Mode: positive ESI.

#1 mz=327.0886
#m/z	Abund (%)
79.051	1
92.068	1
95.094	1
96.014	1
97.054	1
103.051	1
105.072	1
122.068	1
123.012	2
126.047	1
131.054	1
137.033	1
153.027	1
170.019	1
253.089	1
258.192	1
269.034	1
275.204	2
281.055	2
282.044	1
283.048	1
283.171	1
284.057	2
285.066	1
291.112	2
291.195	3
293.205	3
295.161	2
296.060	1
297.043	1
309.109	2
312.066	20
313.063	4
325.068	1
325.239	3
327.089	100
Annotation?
Likely formula C18H14O6 ([M+H]+, ion C18H15O6+). A better scan would help confirm this. Observed at 17.3 min.
Peak assignments: 253.089: C16H13O3+ | 297.043: C16H9O6+ | 327.089: C18H15O6+ (precursor)

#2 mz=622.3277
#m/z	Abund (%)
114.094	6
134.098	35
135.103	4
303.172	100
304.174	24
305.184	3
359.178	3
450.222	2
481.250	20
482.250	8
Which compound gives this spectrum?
Candidate ion formulas, none certain: C32H48NO11+ (91% of fragment height). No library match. Observed at 17.4 min.

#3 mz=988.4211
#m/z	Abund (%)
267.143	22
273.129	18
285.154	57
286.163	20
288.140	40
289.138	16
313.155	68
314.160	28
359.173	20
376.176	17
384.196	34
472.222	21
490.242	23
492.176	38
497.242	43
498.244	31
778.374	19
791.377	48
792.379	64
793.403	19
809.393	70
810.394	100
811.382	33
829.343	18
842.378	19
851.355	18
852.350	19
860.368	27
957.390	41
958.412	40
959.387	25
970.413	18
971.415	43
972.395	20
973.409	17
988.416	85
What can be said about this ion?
Losses from the precursor: H2O to 970.413, CH2O to 958.412. No confident formula. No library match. Observed at 17.4 min.

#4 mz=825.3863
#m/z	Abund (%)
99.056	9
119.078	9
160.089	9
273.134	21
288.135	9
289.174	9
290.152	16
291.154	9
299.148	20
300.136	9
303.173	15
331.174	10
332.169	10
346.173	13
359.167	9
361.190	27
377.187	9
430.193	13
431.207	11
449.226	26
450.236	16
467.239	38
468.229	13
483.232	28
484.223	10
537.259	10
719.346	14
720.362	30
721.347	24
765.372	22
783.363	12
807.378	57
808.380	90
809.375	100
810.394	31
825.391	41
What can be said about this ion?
Losses from the precursor: H2O to 807.378. Small ions: 99.056 C4H7N2O+. No confident formula. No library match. Observed at 17.5 min.

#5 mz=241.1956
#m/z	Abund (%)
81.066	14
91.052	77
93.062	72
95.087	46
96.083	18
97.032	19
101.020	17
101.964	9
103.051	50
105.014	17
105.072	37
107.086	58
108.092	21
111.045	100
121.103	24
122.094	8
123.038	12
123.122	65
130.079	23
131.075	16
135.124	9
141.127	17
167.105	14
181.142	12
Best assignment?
Small ions: 121.103 C9H13+, 96.083 C6H10N+, 95.087 C7H11+. No confident formula. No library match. Observed at 17.5 min.

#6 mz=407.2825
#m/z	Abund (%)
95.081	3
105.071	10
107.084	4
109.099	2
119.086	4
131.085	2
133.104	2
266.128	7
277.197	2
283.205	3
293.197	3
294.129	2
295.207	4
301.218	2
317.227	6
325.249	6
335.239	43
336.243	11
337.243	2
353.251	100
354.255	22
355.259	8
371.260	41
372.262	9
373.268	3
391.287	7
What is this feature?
[M+H]+ of C24H38O5; probably 3-alpha-7-beta-12-keto, CC(CCC(=O)O)C1CCC2C3C(O)CC4CC(O)CCC4(C)C3CC(=O)C12C or a near isomer. Likely class: Steroids and steroid derivatives. Observed at 17.6 min.
Chance of each structure for C24H38O5 [M+H]+: 3-alpha-7-beta-12-keto, CC(CCC(=O)O)C1CCC2C3C(O)CC4CC(O)CCC4(C)C3CC(=O)C12C (30%) | 3alpha,12beta-Dihydroxy-11-oxo-5beta-cholan-24-oic Acid, CC(CCC(=O)O)C1CCC2C3CCC4CC(O)CCC4(C)C3C(=O)C(O)C12C (4%) | 3alpha,9alpha-Dihydroxy-11-oxo-5beta-cholan-24-oic Acid, CC(CCC(=O)O)C1CCC2C3CCC4CC(O)CCC4(C)C3(O)C(=O)CC12C (3%) | CC(CCC(=O)O)C1CCC2C3C(O)C(=O)C4CC(O)CCC4(C)C3CCC12C (3%) | none of these (60%)
Peak assignments: 105.071: C8H9+ | 107.084: C8H11+ | 119.086: C9H11+ | 317.227: C24H29+ | 325.249: C23H33O+ | 335.239: C24H31O+ | 353.251: C24H33O2+ | 371.260: C24H35O3+

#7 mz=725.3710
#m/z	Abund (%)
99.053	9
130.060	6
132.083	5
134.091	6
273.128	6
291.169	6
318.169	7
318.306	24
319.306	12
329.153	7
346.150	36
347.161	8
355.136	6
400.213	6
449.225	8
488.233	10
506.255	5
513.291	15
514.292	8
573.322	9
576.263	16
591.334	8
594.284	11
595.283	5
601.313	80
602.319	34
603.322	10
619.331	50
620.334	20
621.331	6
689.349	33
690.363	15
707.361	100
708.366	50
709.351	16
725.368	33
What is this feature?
Losses from the precursor: H2O to 707.361, 2 H2O to 689.349. No confident formula. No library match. Observed at 17.6 min.

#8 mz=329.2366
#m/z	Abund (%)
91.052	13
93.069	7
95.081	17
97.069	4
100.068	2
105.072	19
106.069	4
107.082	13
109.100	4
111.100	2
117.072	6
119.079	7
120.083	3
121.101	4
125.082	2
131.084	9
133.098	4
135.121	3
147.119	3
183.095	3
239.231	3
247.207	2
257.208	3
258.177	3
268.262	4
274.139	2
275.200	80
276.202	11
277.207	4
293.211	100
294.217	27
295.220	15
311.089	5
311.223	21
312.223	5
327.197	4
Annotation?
Likely formula C18H32O5 ([M+H]+, ion C18H33O5+). Observed at 17.6 min.
Peak assignments: 93.069: C7H9+ | 105.072: C8H9+ | 109.100: C8H13+ | 117.072: C9H9+ | 121.101: C9H13+ | 131.084: C10H11+ | 275.200: C18H27O2+ | 293.211: C18H29O3+ | 311.223: C18H31O4+

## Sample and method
Species: Micromonospora aurantiaca
Mass spectrometer: micrOTOF-Q II
Preparation in this study: Cultivation in A1 liquid medium, ethyl acetate extraction, LC-MS on micrOTOF-Q II.
Sample: material: culture extract; extract: ethyl acetate; medium: A1 liquid medium
Dataset: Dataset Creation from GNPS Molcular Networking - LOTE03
Tags: Marine, Bacteria
MassIVE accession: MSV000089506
